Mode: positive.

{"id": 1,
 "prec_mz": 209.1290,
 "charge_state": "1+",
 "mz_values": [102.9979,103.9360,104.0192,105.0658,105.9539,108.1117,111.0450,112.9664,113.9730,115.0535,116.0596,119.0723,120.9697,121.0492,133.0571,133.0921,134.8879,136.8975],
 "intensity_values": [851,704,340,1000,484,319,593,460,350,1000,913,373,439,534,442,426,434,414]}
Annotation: Possibly a dimer of the ion at 105.0658. Low-mass fragments fit 105.0658 C3H9N2O2+. No formula scored well. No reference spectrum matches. Observed at 910 s.

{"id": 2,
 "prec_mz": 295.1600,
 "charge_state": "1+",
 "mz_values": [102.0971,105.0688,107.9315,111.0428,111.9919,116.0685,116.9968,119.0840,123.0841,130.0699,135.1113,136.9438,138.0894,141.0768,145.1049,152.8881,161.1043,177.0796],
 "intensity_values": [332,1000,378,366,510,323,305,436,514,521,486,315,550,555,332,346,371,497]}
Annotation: Low-mass fragments fit 141.0768 C5H9N4O+. No formula scored well. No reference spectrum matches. Observed at 910 s.

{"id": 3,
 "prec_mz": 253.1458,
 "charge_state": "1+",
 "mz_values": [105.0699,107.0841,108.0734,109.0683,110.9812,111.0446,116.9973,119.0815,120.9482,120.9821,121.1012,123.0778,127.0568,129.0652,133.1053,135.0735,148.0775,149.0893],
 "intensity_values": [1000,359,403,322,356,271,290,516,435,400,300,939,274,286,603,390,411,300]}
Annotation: Low-mass fragments fit 121.1012 C9H13+, 111.0446 C6H7O2+, 105.0699 C8H9+. No formula scored well. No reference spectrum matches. Observed at 915 s.

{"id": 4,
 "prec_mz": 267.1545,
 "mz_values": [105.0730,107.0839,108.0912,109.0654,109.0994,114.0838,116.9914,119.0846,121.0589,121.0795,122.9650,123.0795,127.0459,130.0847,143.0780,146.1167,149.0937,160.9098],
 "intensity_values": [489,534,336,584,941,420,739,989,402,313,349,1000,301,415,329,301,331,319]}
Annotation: Low-mass fragments fit 109.0654 C7H9O+. No formula scored well. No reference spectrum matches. Observed at 931 s.

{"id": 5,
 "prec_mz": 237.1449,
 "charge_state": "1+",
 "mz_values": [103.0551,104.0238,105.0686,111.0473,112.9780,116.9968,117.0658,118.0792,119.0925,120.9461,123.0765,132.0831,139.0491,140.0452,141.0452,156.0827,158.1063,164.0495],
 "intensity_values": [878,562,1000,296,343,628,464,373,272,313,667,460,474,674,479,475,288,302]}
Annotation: Low-mass fragments fit 117.0658 C4H9N2O2+. No formula scored well. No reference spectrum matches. Observed at 937 s.

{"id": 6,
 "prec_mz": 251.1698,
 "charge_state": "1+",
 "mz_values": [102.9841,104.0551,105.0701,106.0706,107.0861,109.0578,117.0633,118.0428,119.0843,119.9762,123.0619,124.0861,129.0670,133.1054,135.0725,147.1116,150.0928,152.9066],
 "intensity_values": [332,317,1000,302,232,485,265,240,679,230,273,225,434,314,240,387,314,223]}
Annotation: No formula scored well. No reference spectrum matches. Observed at 1010 s.

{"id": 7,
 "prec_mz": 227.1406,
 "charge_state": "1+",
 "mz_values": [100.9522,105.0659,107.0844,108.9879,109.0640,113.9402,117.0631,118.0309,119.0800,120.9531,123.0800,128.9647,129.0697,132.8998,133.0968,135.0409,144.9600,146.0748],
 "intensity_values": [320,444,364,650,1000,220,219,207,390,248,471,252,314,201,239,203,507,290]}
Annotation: Low-mass fragments fit 105.0659 C3H9N2O2+. No formula scored well. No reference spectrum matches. Observed at 1013 s.

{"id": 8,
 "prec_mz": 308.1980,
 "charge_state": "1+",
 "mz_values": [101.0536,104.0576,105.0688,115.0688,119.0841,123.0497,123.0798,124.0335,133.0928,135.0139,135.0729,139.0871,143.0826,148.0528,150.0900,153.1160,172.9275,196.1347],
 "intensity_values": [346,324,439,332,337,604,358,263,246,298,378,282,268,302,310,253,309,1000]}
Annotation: Low-mass fragments fit 139.0871 C7H11N2O+. No formula scored well. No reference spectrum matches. Observed at 1016 s.

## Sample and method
Listed for the study as a whole: rat, mouse
Acquired on: 6530 QTOF/MS
Preparation in this study: Plasma samples from orally dosed animals analysed by LC-MS/MS on an Agilent 6530 QTOF.
This injection: material: plasma; time: 2 h
Study: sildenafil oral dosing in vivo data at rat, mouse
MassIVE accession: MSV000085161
